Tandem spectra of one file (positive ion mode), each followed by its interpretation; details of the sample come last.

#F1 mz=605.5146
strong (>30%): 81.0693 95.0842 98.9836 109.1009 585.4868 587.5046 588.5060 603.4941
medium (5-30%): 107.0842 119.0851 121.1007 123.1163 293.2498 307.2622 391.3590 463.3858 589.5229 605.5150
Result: Tentative composition C38H69O5+. RT = 9.2 min

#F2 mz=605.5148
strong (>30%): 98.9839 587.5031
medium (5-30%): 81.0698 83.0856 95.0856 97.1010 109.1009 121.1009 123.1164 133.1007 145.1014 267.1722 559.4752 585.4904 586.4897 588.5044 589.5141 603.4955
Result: Tentative composition C38H69O5+. A better scan would help confirm this. Some main peaks are unassigned, so the spectrum may be mixed. RT = 9.1 min

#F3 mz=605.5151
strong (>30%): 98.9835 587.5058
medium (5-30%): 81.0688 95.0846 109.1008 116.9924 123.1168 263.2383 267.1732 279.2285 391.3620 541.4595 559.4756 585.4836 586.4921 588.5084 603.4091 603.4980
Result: Tentative composition C38H69O5+. A better scan would help confirm this. RT = 9.0 min

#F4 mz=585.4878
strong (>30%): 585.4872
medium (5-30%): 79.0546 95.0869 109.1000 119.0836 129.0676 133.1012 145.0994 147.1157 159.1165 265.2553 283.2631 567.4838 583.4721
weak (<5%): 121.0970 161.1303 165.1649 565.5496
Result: Tentative composition C38H65O4+. RT = 9.2 min

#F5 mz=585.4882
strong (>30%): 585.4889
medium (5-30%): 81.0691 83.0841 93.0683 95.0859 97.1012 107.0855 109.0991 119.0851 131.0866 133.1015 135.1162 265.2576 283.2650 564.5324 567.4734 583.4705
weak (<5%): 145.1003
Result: Tentative composition C38H65O4+. RT = 9.2 min

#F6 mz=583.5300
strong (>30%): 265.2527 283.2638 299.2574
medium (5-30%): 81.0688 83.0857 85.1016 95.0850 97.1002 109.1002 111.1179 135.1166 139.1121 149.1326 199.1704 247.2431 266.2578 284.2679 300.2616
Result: Likely formula C36H70O5 ([M+H]+, ion C36H71O5+). Likely class: Fatty Acyls. (p = 0.96). RT = 9.1 min.
Ranked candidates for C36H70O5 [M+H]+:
12-(12-hydroxyoctadecanoyloxy)octadecanoic acid, CCCCCCC(O)CCCCCCCCCCC(=O)OC(CCCCCC)CCCCCCCCCCC(=O)O (0.13)
12-(7-hydroxyoctadecanoyloxy)octadecanoic acid, CCCCCCCCCCCC(O)CCCCCC(=O)OC(CCCCCC)CCCCCCCCCCC(=O)O (0.06)
something else (0.81)
Peaks:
81.0688 = C6H9+
83.0857 = C6H11+
85.1016 = C6H13+
95.0850 = C7H11+
97.1002 = C7H13+
109.1002 = C8H13+
135.1166 = C10H15+
139.1121 = C9H15O+
149.1326 = C11H17+
265.2527 = C18H33O+
299.2574 = C18H35O3+

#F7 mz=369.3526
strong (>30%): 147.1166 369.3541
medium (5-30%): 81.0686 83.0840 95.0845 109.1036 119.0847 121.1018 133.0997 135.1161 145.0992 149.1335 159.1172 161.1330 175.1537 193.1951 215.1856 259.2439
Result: Small ions: 147.1166 C11H15+, 135.1161 C10H15+. RT = 9.2 min

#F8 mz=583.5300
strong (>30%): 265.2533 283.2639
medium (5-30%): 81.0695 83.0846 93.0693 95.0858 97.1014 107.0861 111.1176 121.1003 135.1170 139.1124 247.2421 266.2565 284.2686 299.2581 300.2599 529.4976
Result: Likely formula C36H70O5 ([M+H]+, ion C36H71O5+). RT = 9.1 min

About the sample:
Organism or sample type: Homo sapiens
MS platform: maXis
Study design: Fecal swab extracts from citizen-science participants were profiled by untargeted LC-MS/MS. The design compares people who reported no antibiotic use in the past year with those who used antibiotics recently.
Extract: 90% ethanol
Material: feces (swab extract)
Method: RP C18 LC-MS/MS positive, maXis qTOF
Data set: AMG 500 antibiotics 09222016
